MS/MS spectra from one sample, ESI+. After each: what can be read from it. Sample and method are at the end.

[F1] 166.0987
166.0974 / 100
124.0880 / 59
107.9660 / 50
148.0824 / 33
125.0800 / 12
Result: The ion is C8H12N3O+. This scan alone may not settle the call. Observed at 9.7 min.

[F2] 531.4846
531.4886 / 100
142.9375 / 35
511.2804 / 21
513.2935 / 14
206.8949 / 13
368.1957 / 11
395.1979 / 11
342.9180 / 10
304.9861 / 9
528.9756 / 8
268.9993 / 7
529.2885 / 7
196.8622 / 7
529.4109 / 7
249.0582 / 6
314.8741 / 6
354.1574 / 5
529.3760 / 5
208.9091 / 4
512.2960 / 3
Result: The ion is C32H64N2NaO2+. This ion alone may not settle the call. Much of the strong signal is not assigned to this ion. Observed at 9.7 min.

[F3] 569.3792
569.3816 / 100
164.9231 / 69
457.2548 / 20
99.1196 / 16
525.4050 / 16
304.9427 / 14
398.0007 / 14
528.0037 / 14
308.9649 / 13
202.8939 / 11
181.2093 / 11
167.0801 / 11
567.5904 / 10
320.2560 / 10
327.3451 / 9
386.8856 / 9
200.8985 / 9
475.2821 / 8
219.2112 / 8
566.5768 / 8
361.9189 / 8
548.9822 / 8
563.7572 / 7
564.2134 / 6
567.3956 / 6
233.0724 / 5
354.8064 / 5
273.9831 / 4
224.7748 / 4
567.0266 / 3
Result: The ion is C33H54NaO6+. This ion alone may not settle the call. Much of the strong signal is not assigned to this ion. Observed at 9.7 min.

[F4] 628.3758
628.3766 / 100 <precursor>
516.2496 / 13 <C30H34N3O5+ (C8H16 lost)>
404.1251 / 11 <C22H18N3O5+>
517.2598 / 7
81.0312 / 4
190.9083 / 4
445.1225 / 4
432.9717 / 3
136.0509 / 3 <C6H6N3O+>
460.9153 / 3
405.1239 / 3
469.2745 / 3
239.2486 / 3 <C15H31N2+>
89.0610 / 3
226.8613 / 3
158.1331 / 2
158.9948 / 2
345.7635 / 2
357.8410 / 2
132.9844 / 2
565.8851 / 2
212.9840 / 2
376.1651 / 2 <C22H22N3O3+>
157.1374 / 2
275.1548 / 2 <C19H19N2+>
406.1270 / 2
Result: [M+H]+ of C38H49N3O5; best candidate, uncertain: Bemotrizinol, CCCCC(CC)COc1ccc(-c2nc(-c3ccc(OC)cc3)nc(-c3ccc(OCC(CC)CCCC)cc3O)n2)c(O)c1. Likely class: Phenol ethers. Observed at 9.8 min.
Possible structures for C38H49N3O5 [M+H]+ (probability): Bemotrizinol, CCCCC(CC)COc1ccc(-c2nc(-c3ccc(OC)cc3)nc(-c3ccc(OCC(CC)CCCC)cc3O)n2)c(O)c1 (0.58) | CCCCC(CC)COc1cc(O)cc(-c2nc(-c3ccc(OC)cc3)nc(-c3ccc(OCC(CC)CCCC)cc3O)n2)c1 (0.06) | CCCCC(CC)COc1ccc(O)c(-c2nc(-c3ccc(OC)cc3)nc(-c3ccccc3O)n2)c1OCC(CC)CCCC (0.03) | not listed (0.33)

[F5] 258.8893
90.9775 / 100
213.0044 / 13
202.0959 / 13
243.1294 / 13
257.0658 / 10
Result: Probably not a sample metabolite as such: salt cluster ion, CH5O4Cl2Na3K+. This scan alone may not settle the call. Observed at 9.8 min.

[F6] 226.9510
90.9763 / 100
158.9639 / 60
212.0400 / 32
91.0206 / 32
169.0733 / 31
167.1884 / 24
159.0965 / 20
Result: Probably not a sample metabolite as such: salt cluster ion, C3HO4F3Na3+. This scan alone may not settle the call. Observed at 9.9 min.

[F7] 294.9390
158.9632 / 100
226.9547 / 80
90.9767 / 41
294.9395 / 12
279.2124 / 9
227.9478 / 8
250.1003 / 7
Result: Probably not a sample metabolite as such: salt cluster ion, C4O4F6Na3+. Observed at 9.9 min.

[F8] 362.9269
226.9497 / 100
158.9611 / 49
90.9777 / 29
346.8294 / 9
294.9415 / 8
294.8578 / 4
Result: Likely inorganic or metal-containing ion. Observed at 9.9 min.

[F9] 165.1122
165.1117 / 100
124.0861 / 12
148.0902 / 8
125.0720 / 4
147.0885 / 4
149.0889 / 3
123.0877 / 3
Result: Ion formula probably C8H13N4+. This scan alone may not settle the call. Observed at 10.0 min.

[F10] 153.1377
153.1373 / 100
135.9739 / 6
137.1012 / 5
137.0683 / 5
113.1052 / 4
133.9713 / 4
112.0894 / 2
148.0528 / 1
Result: Ion formula probably C9H17N2+. This scan alone may not settle the call. Observed at 10.0 min.

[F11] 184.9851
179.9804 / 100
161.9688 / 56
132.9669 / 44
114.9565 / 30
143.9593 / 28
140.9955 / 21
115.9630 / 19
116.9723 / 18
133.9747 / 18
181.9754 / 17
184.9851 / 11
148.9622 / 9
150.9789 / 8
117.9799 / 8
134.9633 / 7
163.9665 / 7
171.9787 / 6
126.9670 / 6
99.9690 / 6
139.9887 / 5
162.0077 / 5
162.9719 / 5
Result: Likely inorganic or metal-containing ion. Observed at 10.0 min.

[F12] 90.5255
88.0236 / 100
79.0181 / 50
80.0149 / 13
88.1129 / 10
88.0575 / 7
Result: No formula scored well. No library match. Observed at 10.0 min.

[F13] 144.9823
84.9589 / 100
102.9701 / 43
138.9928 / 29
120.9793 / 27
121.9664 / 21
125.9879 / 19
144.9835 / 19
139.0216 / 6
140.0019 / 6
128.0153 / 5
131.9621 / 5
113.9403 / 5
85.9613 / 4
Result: Likely inorganic or metal-containing ion. Observed at 10.0 min.

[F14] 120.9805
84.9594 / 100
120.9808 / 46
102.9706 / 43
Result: Losses from the precursor: H2O to 102.9706, 2 H2O to 84.9594. No formula scored well. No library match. Observed at 10.0 min.

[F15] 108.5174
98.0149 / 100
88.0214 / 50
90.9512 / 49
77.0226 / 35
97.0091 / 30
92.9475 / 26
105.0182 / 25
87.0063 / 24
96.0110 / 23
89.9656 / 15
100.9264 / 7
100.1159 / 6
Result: No formula scored well. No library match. Observed at 10.0 min.

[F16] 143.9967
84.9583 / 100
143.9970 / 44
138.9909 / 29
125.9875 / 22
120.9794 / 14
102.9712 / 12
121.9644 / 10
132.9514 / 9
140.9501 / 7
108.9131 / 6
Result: Likely inorganic or metal-containing ion. Observed at 10.0 min.

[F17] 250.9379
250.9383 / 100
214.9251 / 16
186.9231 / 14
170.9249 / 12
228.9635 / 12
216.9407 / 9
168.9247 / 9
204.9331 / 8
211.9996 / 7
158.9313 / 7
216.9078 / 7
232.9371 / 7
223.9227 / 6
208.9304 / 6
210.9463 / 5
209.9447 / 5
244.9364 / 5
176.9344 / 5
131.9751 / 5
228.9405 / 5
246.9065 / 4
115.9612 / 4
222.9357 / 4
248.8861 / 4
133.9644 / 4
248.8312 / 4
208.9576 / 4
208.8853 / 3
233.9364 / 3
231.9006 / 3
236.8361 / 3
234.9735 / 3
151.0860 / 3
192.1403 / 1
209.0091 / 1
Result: Ion formula probably C4H5NaO7PS+. This scan alone may not settle the call. Observed at 10.0 min.

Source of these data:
Sample origin: Homo sapiens
Mass spectrometer: maXis
Sample metadata: material: facial skin swab; extract: ethanol-water 1:1; method: C18 reverse phase, ESI positive, maXis; clinical group: healthy
Study: Shiseido skin samples
Tags: skin, beauty products
